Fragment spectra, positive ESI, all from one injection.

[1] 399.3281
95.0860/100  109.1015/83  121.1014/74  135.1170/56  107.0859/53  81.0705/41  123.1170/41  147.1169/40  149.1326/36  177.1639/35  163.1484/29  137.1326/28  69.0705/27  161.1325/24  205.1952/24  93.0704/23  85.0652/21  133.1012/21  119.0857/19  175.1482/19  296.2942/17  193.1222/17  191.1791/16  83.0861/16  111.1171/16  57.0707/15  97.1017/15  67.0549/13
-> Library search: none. Formula: undetermined. Fragments with one fitting formula: 163.1484 C12H19+, 161.1325 C12H17+, 149.1326 C11H17+, 147.1169 C11H15+, 137.1326 C10H17+, 135.1170 C10H15+, 133.1012 C10H13+, 123.1170 C9H15+, 121.1014 C9H13+, 119.0857 C9H11+, 111.1171 C8H15+, 109.1015 C8H13+, 107.0859 C8H11+, 97.1017 C7H13+, 95.0860 C7H11+, 93.0704 C7H9+, 85.0652 C5H9O+, 83.0861 C6H11+, 81.0705 C6H9+, 69.0705 C5H9+, 67.0549 C5H7+. It comes off at 461 s.

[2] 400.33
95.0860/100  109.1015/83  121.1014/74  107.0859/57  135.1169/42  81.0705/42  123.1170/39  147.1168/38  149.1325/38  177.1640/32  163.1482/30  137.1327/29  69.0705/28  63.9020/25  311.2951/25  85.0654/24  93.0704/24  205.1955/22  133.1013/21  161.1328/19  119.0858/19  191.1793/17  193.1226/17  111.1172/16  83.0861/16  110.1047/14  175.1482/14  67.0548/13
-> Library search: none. Formula: undetermined. Fragments with one fitting formula: 163.1482 C12H19+, 161.1328 C12H17+, 149.1325 C11H17+, 147.1168 C11H15+, 137.1327 C10H17+, 135.1169 C10H15+, 133.1013 C10H13+, 123.1170 C9H15+, 121.1014 C9H13+, 119.0858 C9H11+, 111.1172 C8H15+, 109.1015 C8H13+, 107.0859 C8H11+, 95.0860 C7H11+, 93.0704 C7H9+, 85.0654 C5H9O+, 83.0861 C6H11+, 81.0705 C6H9+, 69.0705 C5H9+, 67.0548 C5H7+. It comes off at 462 s.

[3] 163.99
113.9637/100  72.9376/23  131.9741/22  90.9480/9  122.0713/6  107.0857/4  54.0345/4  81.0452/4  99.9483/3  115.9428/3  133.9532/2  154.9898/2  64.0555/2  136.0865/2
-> Likely inorganic or metal-containing ion. It comes off at 461 s.

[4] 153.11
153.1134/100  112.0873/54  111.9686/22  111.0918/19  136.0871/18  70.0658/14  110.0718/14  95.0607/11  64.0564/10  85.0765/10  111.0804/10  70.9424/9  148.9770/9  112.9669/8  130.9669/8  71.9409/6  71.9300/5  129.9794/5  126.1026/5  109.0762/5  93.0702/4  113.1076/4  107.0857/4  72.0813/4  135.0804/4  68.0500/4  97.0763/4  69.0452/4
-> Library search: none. Formula: undetermined. Fragments with one fitting formula: 85.0765 C4H9N2+, 72.0813 C4H10N+, 70.0658 C4H8N+. It comes off at 460 s.

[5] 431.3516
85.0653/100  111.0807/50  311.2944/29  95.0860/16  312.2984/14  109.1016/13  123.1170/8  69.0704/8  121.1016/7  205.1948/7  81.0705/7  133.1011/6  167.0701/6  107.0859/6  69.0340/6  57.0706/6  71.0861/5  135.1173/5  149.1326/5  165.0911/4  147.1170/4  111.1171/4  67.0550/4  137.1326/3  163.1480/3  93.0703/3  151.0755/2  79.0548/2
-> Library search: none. Formula: undetermined. Fragments with one fitting formula: 133.1011 C10H13+, 123.1170 C9H15+, 121.1016 C9H13+, 111.0807 C7H11O+, 109.1016 C8H13+, 107.0859 C8H11+, 95.0860 C7H11+, 85.0653 C5H9O+, 81.0705 C6H9+, 71.0861 C5H11+, 69.0704 C5H9+, 69.0340 C4H5O+. It comes off at 462 s.

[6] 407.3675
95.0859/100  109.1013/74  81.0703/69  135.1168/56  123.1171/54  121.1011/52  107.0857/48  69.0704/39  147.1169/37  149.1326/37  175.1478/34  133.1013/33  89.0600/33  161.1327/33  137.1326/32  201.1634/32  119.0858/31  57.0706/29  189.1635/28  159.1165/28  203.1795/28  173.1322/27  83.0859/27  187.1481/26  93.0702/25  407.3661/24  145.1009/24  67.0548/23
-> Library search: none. Formula: undetermined. Fragments with one fitting formula: 173.1322 C13H17+, 161.1327 C12H17+, 149.1326 C11H17+, 147.1169 C11H15+, 145.1009 C11H13+, 137.1326 C10H17+, 135.1168 C10H15+, 133.1013 C10H13+, 123.1171 C9H15+, 121.1011 C9H13+, 119.0858 C9H11+, 109.1013 C8H13+, 107.0857 C8H11+, 95.0859 C7H11+, 93.0702 C7H9+, 89.0600 C4H9O2+, 83.0859 C6H11+, 81.0703 C6H9+, 69.0704 C5H9+, 67.0548 C5H7+, 57.0706 C4H9+. It comes off at 463 s.

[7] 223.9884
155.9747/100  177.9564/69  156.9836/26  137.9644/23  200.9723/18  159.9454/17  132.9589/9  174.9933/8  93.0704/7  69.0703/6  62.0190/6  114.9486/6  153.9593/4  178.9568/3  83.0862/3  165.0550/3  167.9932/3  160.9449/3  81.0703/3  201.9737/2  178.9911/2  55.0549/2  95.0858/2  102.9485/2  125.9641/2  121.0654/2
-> Likely inorganic or metal-containing ion. It comes off at 460 s.

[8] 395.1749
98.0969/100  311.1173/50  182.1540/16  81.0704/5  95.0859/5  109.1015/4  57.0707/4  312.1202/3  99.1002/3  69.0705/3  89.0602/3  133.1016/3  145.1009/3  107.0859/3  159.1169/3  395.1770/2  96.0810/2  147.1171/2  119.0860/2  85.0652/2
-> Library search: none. Formula: undetermined. Fragments with one fitting formula: 98.0969 C6H12N+. It comes off at 461 s.

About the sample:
Species: Euphorbiaceae
Acquired on: Q-Exactive Plus
Preparation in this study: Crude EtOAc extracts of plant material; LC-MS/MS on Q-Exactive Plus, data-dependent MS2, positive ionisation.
Sample metadata: setting: New Caledonia; material: plant crude extract; method: Q-Exactive Plus, ddMS2, positive mode; extract: ethyl acetate
Data set: New Caledonian Euphorbiaceae part2
